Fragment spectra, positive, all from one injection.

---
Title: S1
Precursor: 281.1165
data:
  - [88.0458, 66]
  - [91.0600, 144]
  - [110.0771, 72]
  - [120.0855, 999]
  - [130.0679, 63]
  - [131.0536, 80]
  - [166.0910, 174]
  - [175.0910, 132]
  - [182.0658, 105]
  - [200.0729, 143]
[M+H]+ of C13H16N2O5; probably Asp-Phe, NC(CC(=O)O)C(=O)NC(Cc1ccccc1)C(=O)O or a near isomer. Eluted at 2.1 min.

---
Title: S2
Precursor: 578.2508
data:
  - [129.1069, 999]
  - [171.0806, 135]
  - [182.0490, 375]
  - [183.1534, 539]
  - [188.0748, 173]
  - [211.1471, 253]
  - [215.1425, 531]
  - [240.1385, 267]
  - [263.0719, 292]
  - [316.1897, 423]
C23H40N5O10S+; most likely C23H39N5O10S as [M+H]+. No structure assigned. Class: Polypeptides. (p = 0.93). Eluted at 2.1 min.
Peaks:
- 171.0806 C12H11O+
- 188.0748 C8H14NO2S+
- 211.1471 C16H19+
- 215.1425 C15H19O+

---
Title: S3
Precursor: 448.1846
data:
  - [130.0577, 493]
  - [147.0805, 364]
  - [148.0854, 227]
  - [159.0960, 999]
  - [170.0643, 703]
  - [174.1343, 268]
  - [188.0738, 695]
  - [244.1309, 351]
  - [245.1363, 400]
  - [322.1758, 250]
Ion formula probably C20H26N5O7+. (p = 0.71). Eluted at 2.1 min.
Peaks:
- 147.0805 C10H11O+
- 148.0854 C8H10N3+
- 174.1343 C6H16N5O+

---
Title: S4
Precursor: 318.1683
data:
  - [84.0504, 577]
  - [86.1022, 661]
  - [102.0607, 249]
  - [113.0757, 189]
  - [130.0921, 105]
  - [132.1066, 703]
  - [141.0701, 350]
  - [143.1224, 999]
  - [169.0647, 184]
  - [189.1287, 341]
Ion formula probably C13H24N3O6+. The call may need more than this one scan. Some main peaks are unassigned, so the spectrum may be mixed. Eluted at 2.1 min.

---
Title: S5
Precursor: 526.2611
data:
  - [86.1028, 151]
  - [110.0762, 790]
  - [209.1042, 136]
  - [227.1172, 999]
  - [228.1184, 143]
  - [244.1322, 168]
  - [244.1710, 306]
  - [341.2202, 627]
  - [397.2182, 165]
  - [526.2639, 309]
Tentatively CC(C)CC(NC(=O)CNC(=O)C(N)CCC(=O)O)C(=O)NC(Cc1cnc[nH]1)C(=O)NC(C)C(=O)O or a related isomer (C22H35N7O8, [M+H]+). Class: Polypeptides. (p = 0.52). Eluted at 2.2 min.
Chance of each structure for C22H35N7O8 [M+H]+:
- CC(C)CC(NC(=O)CNC(=O)C(N)CCC(=O)O)C(=O)NC(Cc1cnc[nH]1)C(=O)NC(C)C(=O)O 0.24
- CCC(C)C(NC(=O)CNC(=O)C(N)CCC(=O)O)C(=O)NC(Cc1cnc[nH]1)C(=O)NC(C)C(=O)O (in silico) 0.03
- not listed 0.73
Peaks:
- 227.1172 C14H15N2O+
- 244.1710 C16H22NO+
- 397.2182 C17H29N6O5+
- 526.2639 precursor

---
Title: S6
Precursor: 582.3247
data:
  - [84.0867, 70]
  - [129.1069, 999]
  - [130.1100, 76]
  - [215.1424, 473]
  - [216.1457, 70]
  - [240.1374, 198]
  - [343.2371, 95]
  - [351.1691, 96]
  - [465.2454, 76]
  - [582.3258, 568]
C26H44N7O8+; most likely C26H43N7O8 as [M+H]+. No structure assigned. Eluted at 2.3 min.

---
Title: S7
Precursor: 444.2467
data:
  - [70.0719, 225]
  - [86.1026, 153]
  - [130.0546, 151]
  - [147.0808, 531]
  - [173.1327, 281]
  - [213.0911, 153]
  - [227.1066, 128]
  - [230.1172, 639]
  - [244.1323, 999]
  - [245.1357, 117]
C19H34N5O7+; most likely C19H33N5O7 as [M+H]+. No structure assigned. A better scan would help confirm this. (p = 0.92). Eluted at 2.3 min.
Chance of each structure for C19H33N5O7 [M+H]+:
- CCC(C)C(NC(=O)C(N)CO)C(=O)N1CCCC1C(=O)NC(CCC(N)=O)C(=O)O (in silico) 0.11
- CC(C)CC(NC(=O)C(N)CO)C(=O)N1CCCC1C(=O)NC(CCC(N)=O)C(=O)O (in silico) 0.06
- not listed 0.83
Peaks:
- 147.0808 C10H11O+
- 173.1327 C13H17+
- 213.0911 C14H13O2+
- 227.1066 C15H15O2+
- 230.1172 C14H16NO2+
- 244.1323 C15H18NO2+

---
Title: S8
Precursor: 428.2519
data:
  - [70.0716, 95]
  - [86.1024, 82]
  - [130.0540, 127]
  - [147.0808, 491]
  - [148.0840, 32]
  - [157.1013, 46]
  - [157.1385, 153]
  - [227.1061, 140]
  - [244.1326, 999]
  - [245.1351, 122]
Ion formula probably C19H34N5O6+. (p = 0.62). Eluted at 2.4 min.
Chance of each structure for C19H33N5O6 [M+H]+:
- CCC(C)C(NC(=O)C(C)N)C(=O)N1CCCC1C(=O)NC(CCC(N)=O)C(=O)O (in silico) 0.09
- CC(C)CC(NC(=O)C(C)N)C(=O)N1CCCC1C(=O)NC(CCC(N)=O)C(=O)O (in silico) 0.04
- not listed 0.87
Peaks:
- 147.0808 C10H11O+
- 157.1013 C12H13+
- 227.1061 C15H15O2+

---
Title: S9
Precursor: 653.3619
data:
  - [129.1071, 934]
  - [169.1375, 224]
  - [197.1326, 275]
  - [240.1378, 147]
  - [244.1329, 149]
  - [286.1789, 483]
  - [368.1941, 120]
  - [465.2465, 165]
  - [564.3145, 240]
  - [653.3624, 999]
C29H49N8O9+; most likely C29H48N8O9 as [M+H]+. No structure assigned. Class: Polypeptides. (p = 0.96). Eluted at 2.5 min.
Chance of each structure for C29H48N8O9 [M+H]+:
- CC(NC(=O)C(NC(=O)C1CCCN1C(=O)C(CCCCN)NC(=O)C(CCC(N)=O)NC(=O)C1CCC(=O)N1)C(C)C)C(=O)O (in silico) 0.14
- not listed 0.86
Peaks:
- 197.1326 C15H17+
- 240.1378 C16H18NO+
- 564.3145 C26H42N7O7+ (C3H7NO2 lost)
- 653.3624 precursor

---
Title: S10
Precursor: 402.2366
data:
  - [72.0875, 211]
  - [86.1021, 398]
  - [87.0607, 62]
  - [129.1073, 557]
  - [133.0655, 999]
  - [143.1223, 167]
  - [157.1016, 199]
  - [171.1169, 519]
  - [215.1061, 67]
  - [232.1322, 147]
Ion formula probably C17H32N5O6+. The call may need more than this one scan. (p = 0.70). Eluted at 2.5 min.
Peaks:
- 133.0655 C9H9O+
- 157.1016 C12H13+
- 171.1169 C13H15+
- 215.1061 C14H15O2+
- 232.1322 C14H18NO2+

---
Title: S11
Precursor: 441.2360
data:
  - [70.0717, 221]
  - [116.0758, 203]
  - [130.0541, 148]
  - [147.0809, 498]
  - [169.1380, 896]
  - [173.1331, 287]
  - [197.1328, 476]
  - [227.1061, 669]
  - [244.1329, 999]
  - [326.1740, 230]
Ion formula probably C20H33N4O7+. The call may need more than this one scan. (p = 0.68). Eluted at 2.5 min.
Peaks:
- 147.0809 C10H11O+
- 173.1331 C13H17+
- 197.1328 C15H17+
- 227.1061 C15H15O2+
- 244.1329 C15H18NO2+

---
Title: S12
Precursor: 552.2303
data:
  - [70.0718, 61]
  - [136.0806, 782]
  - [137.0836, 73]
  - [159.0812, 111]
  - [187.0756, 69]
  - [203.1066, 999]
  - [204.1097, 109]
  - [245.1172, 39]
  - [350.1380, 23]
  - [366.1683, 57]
Tentatively CC(NC(=O)C(N)CC(=O)O)C(=O)NC(Cc1ccc(O)cc1)C(=O)N1CCCC1C(=O)NC(CO)C(=O)O or a related isomer (C24H33N5O10, [M+H]+). Class: Polypeptides. (p = 0.55). Eluted at 2.5 min.
Chance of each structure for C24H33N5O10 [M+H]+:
- CC(NC(=O)C(N)CC(=O)O)C(=O)NC(Cc1ccc(O)cc1)C(=O)N1CCCC1C(=O)NC(CO)C(=O)O 0.55
- not listed 0.45
Peaks:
- 159.0812 C11H11O+
- 187.0756 C12H11O2+
- 203.1066 C13H15O2+

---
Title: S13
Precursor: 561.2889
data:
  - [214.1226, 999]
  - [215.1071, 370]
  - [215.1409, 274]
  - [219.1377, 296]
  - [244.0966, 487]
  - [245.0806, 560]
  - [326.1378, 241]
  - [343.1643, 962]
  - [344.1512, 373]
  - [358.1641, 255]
C23H41N6O10+; most likely C23H40N6O10 as [M+H]+. No structure assigned. A better scan would help confirm this. (p = 0.86). Eluted at 2.6 min.
Peaks:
- 214.1226 C14H16NO+
- 215.1071 C14H15O2+
- 215.1409 C10H19N2O3+
- 244.0966 C14H14NO3+
- 326.1378 C14H20N3O6+
- 343.1643 C14H23N4O6+

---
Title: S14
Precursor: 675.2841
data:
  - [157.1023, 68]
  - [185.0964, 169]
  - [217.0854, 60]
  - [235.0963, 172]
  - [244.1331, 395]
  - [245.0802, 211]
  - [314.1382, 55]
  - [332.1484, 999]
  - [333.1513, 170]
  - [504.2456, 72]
C27H43N6O14+; most likely C27H42N6O14 as [M+H]+. No structure assigned. Class: Polypeptides. A better scan would help confirm this. (p = 0.92). Eluted at 2.6 min.
Peaks:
- 157.1023 C12H13+
- 185.0964 C13H13O+
- 244.1331 C15H18NO2+

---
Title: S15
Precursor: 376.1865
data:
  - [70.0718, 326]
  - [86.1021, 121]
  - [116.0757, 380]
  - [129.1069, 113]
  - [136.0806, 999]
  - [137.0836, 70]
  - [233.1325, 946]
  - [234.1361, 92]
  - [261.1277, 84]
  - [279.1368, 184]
Ion formula C19H26N3O5+; adduct and structure open. Some main peaks are unassigned, so the spectrum may be mixed. Eluted at 2.6 min.

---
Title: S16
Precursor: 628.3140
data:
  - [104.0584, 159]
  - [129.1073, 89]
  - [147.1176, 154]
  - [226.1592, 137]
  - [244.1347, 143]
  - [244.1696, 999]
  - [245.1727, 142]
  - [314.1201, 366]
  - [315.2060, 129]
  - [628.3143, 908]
C27H46N7O8S+; most likely C27H45N7O8S as [M+H]+. No structure assigned. A better scan would help confirm this. (p = 0.82). Eluted at 2.7 min.
Chance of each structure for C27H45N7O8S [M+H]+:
- CSCCC(NC(=O)C(C)NC(=O)C1CCC(=O)N1)C(=O)NC(C)C(=O)N1CCCC1C(=O)NC(CCCCN)C(=O)O (in silico) 0.15
- not listed 0.85
Peaks:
- 147.1176 C11H15+
- 226.1592 C16H20N+
- 244.1696 C16H22NO+
- 628.3143 precursor

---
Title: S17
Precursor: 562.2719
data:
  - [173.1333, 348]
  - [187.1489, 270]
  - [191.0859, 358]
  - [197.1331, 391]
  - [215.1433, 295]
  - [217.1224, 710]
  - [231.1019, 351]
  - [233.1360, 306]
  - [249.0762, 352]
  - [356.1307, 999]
C23H40N5O11+; most likely C23H39N5O11 as [M+H]+. No structure assigned. A better scan would help confirm this. (p = 0.74). Eluted at 2.8 min.
Peaks:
- 173.1333 C13H17+
- 187.1489 C14H19+
- 191.0859 C15H11+
- 197.1331 C15H17+
- 215.1433 C15H19O+
- 217.1224 C14H17O2+
- 231.1019 C14H15O3+

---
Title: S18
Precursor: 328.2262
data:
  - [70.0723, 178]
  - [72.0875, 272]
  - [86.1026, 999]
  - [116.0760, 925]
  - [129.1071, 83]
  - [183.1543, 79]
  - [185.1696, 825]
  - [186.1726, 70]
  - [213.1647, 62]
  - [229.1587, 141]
Ion formula probably C16H30N3O4+. Some main peaks are unassigned, so the spectrum may be mixed. Eluted at 2.8 min.

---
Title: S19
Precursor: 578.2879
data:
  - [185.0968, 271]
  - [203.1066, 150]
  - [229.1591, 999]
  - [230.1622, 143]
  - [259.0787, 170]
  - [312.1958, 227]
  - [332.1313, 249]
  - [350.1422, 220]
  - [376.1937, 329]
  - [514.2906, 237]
C24H44N5O9S+; most likely C24H43N5O9S as [M+H]+. No structure assigned. (p = 0.85). Eluted at 2.8 min.
Peaks:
- 185.0968 C13H13O+
- 203.1066 C13H15O2+
- 229.1591 C16H21O+

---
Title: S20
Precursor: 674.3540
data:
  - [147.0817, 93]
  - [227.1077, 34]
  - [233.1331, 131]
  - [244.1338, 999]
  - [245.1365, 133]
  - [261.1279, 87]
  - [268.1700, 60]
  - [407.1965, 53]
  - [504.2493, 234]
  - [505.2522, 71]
Tentatively CC(N)C(=O)NC(C(=O)N1CCCC1C(=O)NC(Cc1ccc(O)cc1)C(=O)N1CCCC1C(=O)NC(CCC(N)=O)C(=O)O)C(C)C or a related isomer (C32H47N7O9, [M+H]+). (p = 0.51). Eluted at 2.9 min.
Chance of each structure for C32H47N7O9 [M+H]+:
- CC(N)C(=O)NC(C(=O)N1CCCC1C(=O)NC(Cc1ccc(O)cc1)C(=O)N1CCCC1C(=O)NC(CCC(N)=O)C(=O)O)C(C)C 0.51
- not listed 0.49
Peaks:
- 147.0817 C10H11O+
- 233.1331 C18H17+
- 244.1338 C15H18NO2+
- 261.1279 C19H17O+
- 268.1700 C18H22NO+

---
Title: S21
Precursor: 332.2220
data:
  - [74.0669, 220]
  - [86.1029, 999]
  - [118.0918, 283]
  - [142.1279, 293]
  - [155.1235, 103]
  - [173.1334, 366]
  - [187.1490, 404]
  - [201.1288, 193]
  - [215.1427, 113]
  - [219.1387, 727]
Ion formula probably C15H30N3O5+. Some main peaks are unassigned, so the spectrum may be mixed. Eluted at 2.9 min.

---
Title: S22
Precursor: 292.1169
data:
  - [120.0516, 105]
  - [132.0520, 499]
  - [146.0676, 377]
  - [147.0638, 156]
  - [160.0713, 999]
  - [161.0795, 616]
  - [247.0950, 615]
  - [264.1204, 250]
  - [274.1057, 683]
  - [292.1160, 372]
Precursor loses H2O to 274.1057, CO to 264.1204, CH3NO to 247.0950. Eluted at 3.9 min.

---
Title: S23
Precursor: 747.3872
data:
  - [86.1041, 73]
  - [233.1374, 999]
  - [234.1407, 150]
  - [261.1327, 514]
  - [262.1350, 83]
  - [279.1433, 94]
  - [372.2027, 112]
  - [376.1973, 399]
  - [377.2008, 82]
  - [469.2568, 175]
Not annotated. Eluted at 4.0 min.

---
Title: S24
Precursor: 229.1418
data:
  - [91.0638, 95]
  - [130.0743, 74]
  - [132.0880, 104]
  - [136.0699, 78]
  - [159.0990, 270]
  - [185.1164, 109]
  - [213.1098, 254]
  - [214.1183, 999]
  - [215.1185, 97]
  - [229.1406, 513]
Formula candidates: C12H21O4+ (43% of fragment height). Eluted at 4.3 min.

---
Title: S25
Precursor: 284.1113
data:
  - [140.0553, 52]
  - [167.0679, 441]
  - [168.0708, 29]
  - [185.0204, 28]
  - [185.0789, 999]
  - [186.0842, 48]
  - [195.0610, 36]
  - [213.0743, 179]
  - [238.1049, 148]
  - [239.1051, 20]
Precursor loses CH2O2 to 238.1049. Formula candidates: C11H19NNaO6+ (85% of fragment height). Eluted at 4.6 min.

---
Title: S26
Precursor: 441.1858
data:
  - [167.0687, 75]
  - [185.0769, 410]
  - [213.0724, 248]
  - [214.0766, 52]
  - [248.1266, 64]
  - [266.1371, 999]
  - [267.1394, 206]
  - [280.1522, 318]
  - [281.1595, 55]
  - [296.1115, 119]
Unassigned. Eluted at 4.6 min.

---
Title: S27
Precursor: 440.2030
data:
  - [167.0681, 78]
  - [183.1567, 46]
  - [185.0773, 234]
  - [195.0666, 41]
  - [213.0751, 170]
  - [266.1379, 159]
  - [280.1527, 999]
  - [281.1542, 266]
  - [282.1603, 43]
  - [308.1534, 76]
Formula candidates: C20H30N3O8+ (90% of fragment height). Eluted at 4.6 min.

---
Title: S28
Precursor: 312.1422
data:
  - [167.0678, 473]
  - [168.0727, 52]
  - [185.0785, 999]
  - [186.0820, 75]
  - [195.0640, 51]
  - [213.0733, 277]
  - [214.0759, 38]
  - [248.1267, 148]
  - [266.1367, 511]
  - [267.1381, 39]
Precursor loses CH2O2 to 266.1367, CH2O2 + H2O to 248.1267. Eluted at 5.1 min.

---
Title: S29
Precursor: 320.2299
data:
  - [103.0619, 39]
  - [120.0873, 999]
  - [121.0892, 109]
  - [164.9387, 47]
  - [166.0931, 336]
Unknown. Eluted at 5.6 min.

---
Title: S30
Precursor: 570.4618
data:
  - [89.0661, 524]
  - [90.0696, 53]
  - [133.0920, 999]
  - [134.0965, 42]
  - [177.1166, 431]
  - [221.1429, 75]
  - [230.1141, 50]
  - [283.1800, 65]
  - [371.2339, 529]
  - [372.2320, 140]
Ion formula probably C29H64NO9+. A better scan would help confirm this. Some main peaks are unassigned, so the spectrum may be mixed. Eluted at 6.7 min.

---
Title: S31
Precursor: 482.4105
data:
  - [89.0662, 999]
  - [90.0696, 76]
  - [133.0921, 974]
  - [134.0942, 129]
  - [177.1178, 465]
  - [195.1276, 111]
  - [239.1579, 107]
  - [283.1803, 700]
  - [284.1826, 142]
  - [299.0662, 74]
Ion formula probably C25H56NO7+. A better scan would help confirm this. Some main peaks are unassigned, so the spectrum may be mixed. Eluted at 6.7 min.

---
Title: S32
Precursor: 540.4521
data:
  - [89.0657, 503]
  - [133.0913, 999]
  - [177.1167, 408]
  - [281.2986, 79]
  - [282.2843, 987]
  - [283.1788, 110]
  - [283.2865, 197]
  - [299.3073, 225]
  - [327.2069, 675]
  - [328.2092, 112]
Ion formula probably C28H62NO8+. Some main peaks are unassigned, so the spectrum may be mixed. Eluted at 7.0 min.

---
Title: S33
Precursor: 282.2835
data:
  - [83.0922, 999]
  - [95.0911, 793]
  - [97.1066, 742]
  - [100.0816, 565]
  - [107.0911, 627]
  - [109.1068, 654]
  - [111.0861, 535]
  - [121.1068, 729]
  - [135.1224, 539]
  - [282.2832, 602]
No annotation. Eluted at 7.0 min.

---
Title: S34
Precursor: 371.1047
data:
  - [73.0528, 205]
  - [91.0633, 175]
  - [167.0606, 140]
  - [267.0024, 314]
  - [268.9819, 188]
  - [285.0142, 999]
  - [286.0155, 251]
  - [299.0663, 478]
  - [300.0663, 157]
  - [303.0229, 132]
Reads as siloxane background ion. (p = 0.95). Eluted at 7.1 min.

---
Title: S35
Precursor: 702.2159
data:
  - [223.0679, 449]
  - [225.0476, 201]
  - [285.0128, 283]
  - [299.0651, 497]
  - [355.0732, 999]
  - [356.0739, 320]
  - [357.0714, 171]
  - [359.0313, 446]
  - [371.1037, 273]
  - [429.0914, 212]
Reads as siloxane background ion. (p = 0.95). Eluted at 7.6 min.

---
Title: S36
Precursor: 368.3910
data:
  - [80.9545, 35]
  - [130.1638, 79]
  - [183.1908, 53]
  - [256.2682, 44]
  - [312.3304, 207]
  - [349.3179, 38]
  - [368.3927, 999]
Ion formula C24H50NO+; adduct and structure open. Eluted at 8.4 min.

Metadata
Sample origin: Staphylococcus aureus
Acquired on: maXis
Preparation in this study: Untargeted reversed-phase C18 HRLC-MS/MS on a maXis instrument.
Method: RP-C18 untargeted LC-MS/MS, maXis
Medium: RPMI
Project: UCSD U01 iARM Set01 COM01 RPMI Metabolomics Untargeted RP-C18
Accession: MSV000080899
